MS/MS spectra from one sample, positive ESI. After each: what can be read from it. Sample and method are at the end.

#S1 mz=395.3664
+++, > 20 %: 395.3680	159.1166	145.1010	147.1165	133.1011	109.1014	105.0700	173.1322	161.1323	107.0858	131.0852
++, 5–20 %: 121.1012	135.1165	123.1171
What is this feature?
Small ions: 173.1322 C13H17+, 161.1323 C12H17+, 159.1166 C12H15+, 147.1165 C11H15+, 145.1010 C11H13+, 135.1165 C10H15+, 133.1011 C10H13+, 131.0852 C10H11+, 123.1171 C9H15+, 109.1014 C8H13+, 107.0858 C8H11+, 105.0700 C8H9+. It comes off at 7.9 min.

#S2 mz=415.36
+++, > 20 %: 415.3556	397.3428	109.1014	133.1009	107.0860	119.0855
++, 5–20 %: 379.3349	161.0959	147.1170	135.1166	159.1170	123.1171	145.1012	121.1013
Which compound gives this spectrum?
Small ions: 159.1170 C12H15+, 147.1170 C11H15+, 145.1012 C11H13+, 135.1166 C10H15+, 133.1009 C10H13+, 123.1171 C9H15+, 119.0855 C9H11+, 109.1014 C8H13+, 107.0860 C8H11+. It comes off at 7.7 min.

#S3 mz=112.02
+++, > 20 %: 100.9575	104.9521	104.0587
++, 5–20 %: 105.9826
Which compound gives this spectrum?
Likely inorganic or metal-containing ion. It comes off at 8.3 min.

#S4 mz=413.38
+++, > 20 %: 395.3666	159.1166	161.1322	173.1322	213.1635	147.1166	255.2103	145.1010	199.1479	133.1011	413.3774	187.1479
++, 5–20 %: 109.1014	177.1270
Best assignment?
Small ions: 173.1322 C13H17+, 161.1322 C12H17+, 159.1166 C12H15+, 147.1166 C11H15+, 145.1010 C11H13+, 133.1011 C10H13+, 109.1014 C8H13+. It comes off at 7.6 min.

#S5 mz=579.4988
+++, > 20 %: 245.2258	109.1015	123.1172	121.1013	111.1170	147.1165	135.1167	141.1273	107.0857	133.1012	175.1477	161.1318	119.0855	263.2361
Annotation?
Small ions: 147.1165 C11H15+, 141.1273 C9H17O+, 135.1167 C10H15+, 133.1012 C10H13+, 123.1172 C9H15+, 119.0855 C9H11+, 111.1170 C8H15+, 109.1015 C8H13+, 107.0857 C8H11+. It comes off at 7.6 min.

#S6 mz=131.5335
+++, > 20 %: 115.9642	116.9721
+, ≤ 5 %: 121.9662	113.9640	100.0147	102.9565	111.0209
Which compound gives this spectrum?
Likely inorganic or metal-containing ion. It comes off at 8.2 min.

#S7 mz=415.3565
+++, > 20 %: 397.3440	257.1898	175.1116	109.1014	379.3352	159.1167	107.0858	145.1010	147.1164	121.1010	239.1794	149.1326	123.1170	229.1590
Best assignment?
Small ions: 159.1167 C12H15+, 149.1326 C11H17+, 147.1164 C11H15+, 145.1010 C11H13+, 123.1170 C9H15+, 109.1014 C8H13+, 107.0858 C8H11+. It comes off at 7.8 min.

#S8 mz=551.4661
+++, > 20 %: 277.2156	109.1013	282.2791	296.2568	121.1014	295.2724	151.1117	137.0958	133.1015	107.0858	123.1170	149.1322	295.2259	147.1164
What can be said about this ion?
Small ions: 151.1117 C10H15O+, 149.1322 C11H17+, 147.1164 C11H15+, 137.0958 C9H13O+, 133.1015 C10H13+, 123.1170 C9H15+, 109.1013 C8H13+, 107.0858 C8H11+. It comes off at 7.9 min.

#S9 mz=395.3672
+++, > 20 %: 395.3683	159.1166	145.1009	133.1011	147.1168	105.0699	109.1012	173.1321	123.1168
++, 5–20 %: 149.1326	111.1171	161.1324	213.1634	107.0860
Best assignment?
Small ions: 173.1321 C13H17+, 161.1324 C12H17+, 159.1166 C12H15+, 149.1326 C11H17+, 147.1168 C11H15+, 145.1009 C11H13+, 133.1011 C10H13+, 123.1168 C9H15+, 111.1171 C8H15+, 109.1012 C8H13+, 107.0860 C8H11+, 105.0699 C8H9+. It comes off at 7.8 min.

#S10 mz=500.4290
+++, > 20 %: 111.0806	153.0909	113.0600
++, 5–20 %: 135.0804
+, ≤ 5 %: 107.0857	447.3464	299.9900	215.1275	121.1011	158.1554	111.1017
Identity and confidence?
Small ions: 135.0804 C9H11O+, 113.0600 C6H9O2+, 111.0806 C7H11O+. It comes off at 8.1 min.

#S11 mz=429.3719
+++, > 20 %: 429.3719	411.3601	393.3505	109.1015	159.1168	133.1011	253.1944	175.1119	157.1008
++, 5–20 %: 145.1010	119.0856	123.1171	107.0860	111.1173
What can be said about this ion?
Small ions: 159.1168 C12H15+, 157.1008 C12H13+, 145.1010 C11H13+, 133.1011 C10H13+, 123.1171 C9H15+, 119.0856 C9H11+, 111.1173 C8H15+, 109.1015 C8H13+, 107.0860 C8H11+. It comes off at 8.1 min.

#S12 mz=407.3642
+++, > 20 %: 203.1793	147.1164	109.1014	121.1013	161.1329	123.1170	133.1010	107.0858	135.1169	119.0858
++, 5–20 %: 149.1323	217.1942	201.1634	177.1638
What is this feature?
Small ions: 161.1329 C12H17+, 149.1323 C11H17+, 147.1164 C11H15+, 135.1169 C10H15+, 133.1010 C10H13+, 123.1170 C9H15+, 119.0858 C9H11+, 109.1014 C8H13+, 107.0858 C8H11+. It comes off at 8.3 min.

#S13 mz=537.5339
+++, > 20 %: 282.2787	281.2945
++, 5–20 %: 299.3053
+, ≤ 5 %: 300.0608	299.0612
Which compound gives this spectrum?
No confident match or formula. It comes off at 8.4 min.

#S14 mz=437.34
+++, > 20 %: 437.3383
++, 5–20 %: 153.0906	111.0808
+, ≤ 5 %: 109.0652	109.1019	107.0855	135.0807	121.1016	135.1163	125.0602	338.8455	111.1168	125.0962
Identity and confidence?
Small ions: 135.1163 C10H15+, 135.0807 C9H11O+, 125.0962 C8H13O+, 125.0602 C7H9O2+, 111.1168 C8H15+, 111.0808 C7H11O+, 109.0652 C7H9O+, 107.0855 C8H11+. It comes off at 7.9 min.

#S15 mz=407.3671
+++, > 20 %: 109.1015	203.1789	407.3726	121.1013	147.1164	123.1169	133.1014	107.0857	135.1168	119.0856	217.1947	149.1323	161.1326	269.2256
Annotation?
Small ions: 161.1326 C12H17+, 149.1323 C11H17+, 147.1164 C11H15+, 135.1168 C10H15+, 133.1014 C10H13+, 123.1169 C9H15+, 119.0856 C9H11+, 109.1015 C8H13+, 107.0857 C8H11+. It comes off at 7.7 min.

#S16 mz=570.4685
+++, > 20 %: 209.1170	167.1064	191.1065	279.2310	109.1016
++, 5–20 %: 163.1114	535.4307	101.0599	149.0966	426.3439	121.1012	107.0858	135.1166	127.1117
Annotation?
Small ions: 163.1114 C11H15O+, 149.0966 C10H13O+, 135.1166 C10H15+, 127.1117 C8H15O+, 109.1016 C8H13+, 107.0858 C8H11+, 101.0599 C5H9O2+. It comes off at 8.3 min.

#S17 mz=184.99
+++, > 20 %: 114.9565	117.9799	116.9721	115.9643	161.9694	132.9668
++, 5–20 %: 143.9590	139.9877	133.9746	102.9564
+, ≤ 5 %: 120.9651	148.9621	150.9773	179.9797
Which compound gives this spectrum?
Likely inorganic or metal-containing ion. It comes off at 8.3 min.

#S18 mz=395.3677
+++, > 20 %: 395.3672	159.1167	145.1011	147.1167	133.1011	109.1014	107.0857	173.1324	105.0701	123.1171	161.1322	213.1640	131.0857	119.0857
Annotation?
Small ions: 173.1324 C13H17+, 161.1322 C12H17+, 159.1167 C12H15+, 147.1167 C11H15+, 145.1011 C11H13+, 133.1011 C10H13+, 131.0857 C10H11+, 123.1171 C9H15+, 119.0857 C9H11+, 109.1014 C8H13+, 107.0857 C8H11+, 105.0701 C8H9+. It comes off at 8.0 min.

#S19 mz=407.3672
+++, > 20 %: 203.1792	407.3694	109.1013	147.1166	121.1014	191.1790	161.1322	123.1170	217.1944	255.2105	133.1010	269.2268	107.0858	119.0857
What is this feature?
Small ions: 161.1322 C12H17+, 147.1166 C11H15+, 133.1010 C10H13+, 123.1170 C9H15+, 119.0857 C9H11+, 109.1013 C8H13+, 107.0858 C8H11+. It comes off at 8.1 min.

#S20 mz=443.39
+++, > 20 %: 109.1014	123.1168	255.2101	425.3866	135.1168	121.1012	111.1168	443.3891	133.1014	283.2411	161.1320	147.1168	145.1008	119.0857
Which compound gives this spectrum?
Small ions: 161.1320 C12H17+, 147.1168 C11H15+, 145.1008 C11H13+, 135.1168 C10H15+, 133.1014 C10H13+, 123.1168 C9H15+, 119.0857 C9H11+, 111.1168 C8H15+, 109.1014 C8H13+. It comes off at 7.7 min.

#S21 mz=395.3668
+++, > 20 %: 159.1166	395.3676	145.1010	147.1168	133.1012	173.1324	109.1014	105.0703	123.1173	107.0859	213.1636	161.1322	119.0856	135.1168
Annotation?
Small ions: 173.1324 C13H17+, 161.1322 C12H17+, 159.1166 C12H15+, 147.1168 C11H15+, 145.1010 C11H13+, 135.1168 C10H15+, 133.1012 C10H13+, 123.1173 C9H15+, 119.0856 C9H11+, 109.1014 C8H13+, 107.0859 C8H11+, 105.0703 C8H9+. It comes off at 7.7 min.

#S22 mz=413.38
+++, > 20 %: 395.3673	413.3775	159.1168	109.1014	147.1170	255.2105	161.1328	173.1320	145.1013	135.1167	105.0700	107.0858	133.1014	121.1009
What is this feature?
Small ions: 173.1320 C13H17+, 161.1328 C12H17+, 159.1168 C12H15+, 147.1170 C11H15+, 145.1013 C11H13+, 135.1167 C10H15+, 133.1014 C10H13+, 109.1014 C8H13+, 107.0858 C8H11+, 105.0700 C8H9+. It comes off at 7.9 min.

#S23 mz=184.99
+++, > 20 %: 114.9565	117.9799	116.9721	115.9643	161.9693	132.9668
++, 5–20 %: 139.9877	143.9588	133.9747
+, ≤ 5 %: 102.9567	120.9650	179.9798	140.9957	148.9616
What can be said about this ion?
Likely inorganic or metal-containing ion. It comes off at 8.4 min.

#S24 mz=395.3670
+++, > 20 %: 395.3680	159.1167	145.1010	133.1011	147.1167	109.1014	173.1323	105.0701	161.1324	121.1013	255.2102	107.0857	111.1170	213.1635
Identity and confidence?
Small ions: 173.1323 C13H17+, 161.1324 C12H17+, 159.1167 C12H15+, 147.1167 C11H15+, 145.1010 C11H13+, 133.1011 C10H13+, 111.1170 C8H15+, 109.1014 C8H13+, 107.0857 C8H11+, 105.0701 C8H9+. It comes off at 8.1 min.

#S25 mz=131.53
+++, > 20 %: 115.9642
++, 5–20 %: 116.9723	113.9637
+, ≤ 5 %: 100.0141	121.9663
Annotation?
Likely inorganic or metal-containing ion. It comes off at 7.6 min.

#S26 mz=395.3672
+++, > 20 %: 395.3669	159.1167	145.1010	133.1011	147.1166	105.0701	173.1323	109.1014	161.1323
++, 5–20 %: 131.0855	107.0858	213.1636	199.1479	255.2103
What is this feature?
Small ions: 173.1323 C13H17+, 161.1323 C12H17+, 159.1167 C12H15+, 147.1166 C11H15+, 145.1010 C11H13+, 133.1011 C10H13+, 131.0855 C10H11+, 109.1014 C8H13+, 107.0858 C8H11+, 105.0701 C8H9+. It comes off at 7.6 min.

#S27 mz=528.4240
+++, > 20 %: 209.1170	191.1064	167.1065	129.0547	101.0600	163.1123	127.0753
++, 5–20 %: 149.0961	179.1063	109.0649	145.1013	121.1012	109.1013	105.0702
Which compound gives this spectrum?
Small ions: 149.0961 C10H13O+, 145.1013 C11H13+, 129.0547 C6H9O3+, 127.0753 C7H11O2+, 109.1013 C8H13+, 109.0649 C7H9O+, 105.0702 C8H9+, 101.0600 C5H9O2+. It comes off at 7.7 min.

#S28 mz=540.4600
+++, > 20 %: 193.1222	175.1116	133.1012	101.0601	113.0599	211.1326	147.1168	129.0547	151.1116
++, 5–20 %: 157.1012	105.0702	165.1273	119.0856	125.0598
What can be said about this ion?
Small ions: 165.1273 C11H17O+, 157.1012 C12H13+, 151.1116 C10H15O+, 147.1168 C11H15+, 133.1012 C10H13+, 129.0547 C6H9O3+, 125.0598 C7H9O2+, 119.0856 C9H11+, 113.0599 C6H9O2+, 105.0702 C8H9+, 101.0601 C5H9O2+. It comes off at 8.4 min.

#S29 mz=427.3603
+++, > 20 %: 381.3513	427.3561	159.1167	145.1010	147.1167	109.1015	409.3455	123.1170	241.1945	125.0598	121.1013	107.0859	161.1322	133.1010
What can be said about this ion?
Small ions: 161.1322 C12H17+, 159.1167 C12H15+, 147.1167 C11H15+, 145.1010 C11H13+, 133.1010 C10H13+, 125.0598 C7H9O2+, 123.1170 C9H15+, 109.1015 C8H13+, 107.0859 C8H11+. It comes off at 7.6 min.

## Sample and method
The study covers: Homo sapiens, Felis catus
Acquired on: qExactive
Method: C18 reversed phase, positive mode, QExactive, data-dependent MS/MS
Extract: 70% methanol swab extract
Title: Fermentation Festival Samples GNPS
MassIVE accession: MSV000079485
